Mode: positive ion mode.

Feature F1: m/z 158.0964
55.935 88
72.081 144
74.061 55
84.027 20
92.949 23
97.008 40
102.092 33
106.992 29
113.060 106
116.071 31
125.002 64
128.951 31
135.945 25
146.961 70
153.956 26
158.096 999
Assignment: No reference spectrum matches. No formula scored well. Retention 332 s.

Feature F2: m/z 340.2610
57.071 99 C4H9+
74.097 999
98.985 458 H4O4P+
218.043 372
303.337 67
Assignment: Tentative composition C16H39NO4P+. Retention 334 s.

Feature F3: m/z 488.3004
57.071 137 C4H9+
74.097 999 C4H12N+
79.899 23
119.086 289 C9H11+
135.080 80 C9H11O+
214.883 33
Assignment: Tentative composition C28H42NO6+. A better scan would help confirm this. Retention 320 s.

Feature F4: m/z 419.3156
57.071 506 C4H9+
71.086 999 C5H11+
85.102 421 C6H13+
85.924 37
139.164 40
149.024 826 C8H5O3+
249.902 38
250.747 44
285.166 41
366.993 41
Assignment: C26H43O4+; most likely C26H42O4 as [M+H]+. No structure assigned. Class: Benzene and substituted derivatives. Retention 340 s.
Chance of each structure for C26H42O4 [M+H]+: Diisononyl phthalate, CC(C)CCCCCCOC(=O)c1ccccc1C(=O)OCCCCCCC(C)C: 0.30; Bis(3,5,5-trimethylhexyl) phthalate, CC(CCOC(=O)c1ccccc1C(=O)OCCC(C)CC(C)(C)C)CC(C)(C)C: 0.05; bis(2,4-dimethylheptyl) benzene-1,2-dicarboxylate, CCCC(C)CC(C)COC(=O)c1ccccc1C(=O)OCC(C)CC(C)CCC: 0.03; other: 0.62

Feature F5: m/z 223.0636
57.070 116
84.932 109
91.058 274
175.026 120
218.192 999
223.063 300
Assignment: Reads as metal adduct ion. A better scan would help confirm this. Retention 329 s.

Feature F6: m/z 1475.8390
102.055 123 C4H8NO2+
115.087 444 C5H11N2O+
124.112 93 C8H14N+
136.076 294 C8H10NO+
163.976 59
169.133 70
198.123 86 C7H14N6O+•
226.119 498 C10H16N3O3+
243.113 96 C14H15N2O2+
246.125 90 C13H16N3O2+
247.107 103 C13H15N2O3+
249.159 159 C12H19N5O+•
260.139 60 C12H16N6O+•
264.134 60
278.150 65 C14H20N3O3+
389.181 147
523.257 62
620.304 79
921.556 55
966.487 58
994.476 155
1108.568 101
1128.654 78
1358.746 67
1376.746 75
1447.853 226 C73H115N12O18+ (CO lost)
1457.819 151
1475.841 999 precursor
Assignment: C74H115N12O19+; most likely C74H114N12O19 as [M+H]+. No structure assigned. Retention 320 s.
Chance of each structure for C74H114N12O19 [M+H]+: SNA-60-367-17, CCC(C)C1N=C(O)C(Cc2ccc(O)cc2)N=C(O)C(CCC(N)=O)N=C(O)C2CCCN2C(=O)C(C(C)C)N=C(O)C(CCC(=O)O)N=C(O)C(C(C)O)N=C(O)C(NC(=O)C(CCCN)NC(=O)C(CCC(=O)O)NC(=O)CCCCCCCCCCCCC(C)C)Cc2ccc(cc2)OC1=O: 0.19; SNA-60-367-18, CCCCCCCCCCCCCCCC(=O)NC(CCC(=O)O)C(=O)NC(CCCN)C(=O)NC1Cc2ccc(cc2)OC(=O)C(C(C)CC)N=C(O)C(Cc2ccc(O)cc2)N=C(O)C(CCC(N)=O)N=C(O)C2CCCN2C(=O)C(C(C)C)N=C(O)C(CCC(=O)O)N=C(O)C(C(C)O)N=C1O: 0.16; other: 0.65

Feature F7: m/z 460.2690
69.034 56 C4H5O+
80.061 39
107.086 126 C8H11+
119.086 999 C9H11+
135.081 322 C9H11O+
168.865 30
211.874 40
222.916 92
249.977 37
311.793 34
340.165 36
Assignment: Composition C26H38NO6+; not identified further. A better scan would help confirm this. Retention 320 s.

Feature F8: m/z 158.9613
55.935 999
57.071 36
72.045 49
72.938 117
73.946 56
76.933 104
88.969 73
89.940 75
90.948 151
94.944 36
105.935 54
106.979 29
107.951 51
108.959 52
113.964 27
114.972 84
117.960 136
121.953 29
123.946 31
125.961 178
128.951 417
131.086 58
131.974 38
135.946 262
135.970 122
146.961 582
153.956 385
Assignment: Reads as inorganic or metal-containing ion. Retention 329 s.

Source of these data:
Listed for the study as a whole: Botrytis cinerea, Bacillus subtilis
Instrument: Q Exactive HF
Method: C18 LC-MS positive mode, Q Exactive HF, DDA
Data set: Botrytis-Bacillus - Interaction
